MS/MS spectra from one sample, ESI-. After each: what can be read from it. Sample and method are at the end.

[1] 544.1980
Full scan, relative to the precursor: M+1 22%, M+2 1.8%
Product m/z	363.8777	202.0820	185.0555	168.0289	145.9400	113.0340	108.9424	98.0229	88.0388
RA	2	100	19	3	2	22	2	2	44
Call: Candidate ion formulas, none certain: C19H34N3O15- (88% of fragment height). Low-mass fragments fit 113.0340 C4H5N2O2-, 88.0388 C3H6NO2-. RT 9.0 min. CE 30.

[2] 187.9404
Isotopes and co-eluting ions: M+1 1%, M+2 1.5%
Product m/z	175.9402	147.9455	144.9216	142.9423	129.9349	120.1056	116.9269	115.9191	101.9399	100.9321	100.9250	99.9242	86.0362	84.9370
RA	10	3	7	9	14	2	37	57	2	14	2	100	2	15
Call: Reads as inorganic or metal-containing ion. (p = 0.80). RT 9.0 min. CE 30.

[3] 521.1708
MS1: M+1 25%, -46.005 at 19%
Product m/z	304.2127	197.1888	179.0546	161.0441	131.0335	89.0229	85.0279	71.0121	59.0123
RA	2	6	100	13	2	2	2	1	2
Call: Tentative composition C18H33O17-. (p = 0.67). RT 9.0 min. CE 30.
Peaks:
  m/z 161.0441 C6H9O5-
  m/z 179.0546 C6H11O6-
  m/z 197.1888 C13H25O-

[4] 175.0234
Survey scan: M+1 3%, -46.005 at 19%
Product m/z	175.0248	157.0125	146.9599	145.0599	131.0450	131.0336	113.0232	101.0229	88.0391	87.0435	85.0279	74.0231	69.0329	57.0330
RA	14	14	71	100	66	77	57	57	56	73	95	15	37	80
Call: Tentative composition C6H7O6-. May be an in-source fragment. (p = 0.72). RT 9.0 min. CE 30.
Peaks:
  m/z 57.0330 C3H5O-
  m/z 69.0329 C4H5O-
  m/z 85.0279 C4H5O2-
  m/z 87.0435 C4H7O2-
  m/z 101.0229 C4H5O3-
  m/z 113.0232 C5H5O3-
  m/z 131.0336 C5H7O4-
  m/z 157.0125 C6H5O5-
  m/z 175.0248 C6H7O6- (precursor)

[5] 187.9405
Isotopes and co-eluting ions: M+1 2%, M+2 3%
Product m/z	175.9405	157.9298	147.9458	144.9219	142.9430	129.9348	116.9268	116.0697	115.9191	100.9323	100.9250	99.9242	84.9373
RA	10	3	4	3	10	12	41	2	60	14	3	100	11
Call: Reads as inorganic or metal-containing ion. (p = 0.80). RT 9.0 min. CE 30.

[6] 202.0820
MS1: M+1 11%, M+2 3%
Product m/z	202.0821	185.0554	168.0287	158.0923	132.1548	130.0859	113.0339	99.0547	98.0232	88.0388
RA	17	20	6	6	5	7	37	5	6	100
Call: The ion is C7H12N3O4-. A better scan would help confirm this. (p = 0.96). RT 9.0 min. CE 30.
Peaks:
  m/z 88.0388 C3H6NO2-
  m/z 98.0232 C4H4NO2-
  m/z 99.0547 C4H7N2O-
  m/z 113.0339 C4H5N2O2-
  m/z 130.0859 C6H12NO2-
  m/z 158.0923 C6H12N3O2-
  m/z 185.0554 C7H9N2O4-
  m/z 202.0821 C7H12N3O4- (precursor)

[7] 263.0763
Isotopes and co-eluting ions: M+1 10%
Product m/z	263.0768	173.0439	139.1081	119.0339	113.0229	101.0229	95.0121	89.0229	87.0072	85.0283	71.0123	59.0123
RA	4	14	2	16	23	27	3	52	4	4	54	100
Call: Ion C10H15O8-, likely [M-H]- of C10H16O8; structure open. (p = 0.87). RT 9.0 min. CE 30.
Peaks:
  m/z 59.0123 C2H3O2-
  m/z 71.0123 C3H3O2-
  m/z 89.0229 C3H5O3-
  m/z 101.0229 C4H5O3-
  m/z 113.0229 C5H5O3-
  m/z 119.0339 C4H7O4-
  m/z 173.0439 C7H9O5-
  m/z 263.0768 C10H15O8- (precursor)
Chance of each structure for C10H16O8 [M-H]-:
  Kinsenoside, O=C1CC(OC2OC(CO)C(O)C(O)C2O)CO1 17%
  not listed 83%

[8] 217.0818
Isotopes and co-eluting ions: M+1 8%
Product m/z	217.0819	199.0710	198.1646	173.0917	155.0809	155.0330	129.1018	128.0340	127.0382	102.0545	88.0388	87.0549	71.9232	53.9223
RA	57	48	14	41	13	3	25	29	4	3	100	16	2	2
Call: Likely Alanine glutamate, CC(N)C(=O)NC(CCC(=O)O)C(=O)O or a close isomer (C8H14N2O5, [M-H]-). (p = 0.75). RT 9.0 min. CE 30.
Peaks:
  m/z 87.0549 C3H7N2O-
  m/z 88.0388 C3H6NO2-
  m/z 128.0340 C5H6NO3-
  m/z 129.1018 C6H13N2O-
  m/z 155.0809 C7H11N2O2-
  m/z 173.0917 C7H13N2O3-
  m/z 199.0710 C8H11N2O4-
  m/z 217.0819 C8H13N2O5- (precursor)
Chance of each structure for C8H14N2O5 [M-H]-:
  Alanine glutamate, CC(N)C(=O)NC(CCC(=O)O)C(=O)O 75%
  not listed 25%

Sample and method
Sample origin: Homo sapiens
MS platform: Thermo Q Exactive Plus Orbitrap
Study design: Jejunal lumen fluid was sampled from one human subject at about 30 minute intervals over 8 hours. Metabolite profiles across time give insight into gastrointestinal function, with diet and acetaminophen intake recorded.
Sample metadata: material: jejunum lumen supernatant; time: time point 11; method: HILIC, negative mode; factor: Time point 11
Data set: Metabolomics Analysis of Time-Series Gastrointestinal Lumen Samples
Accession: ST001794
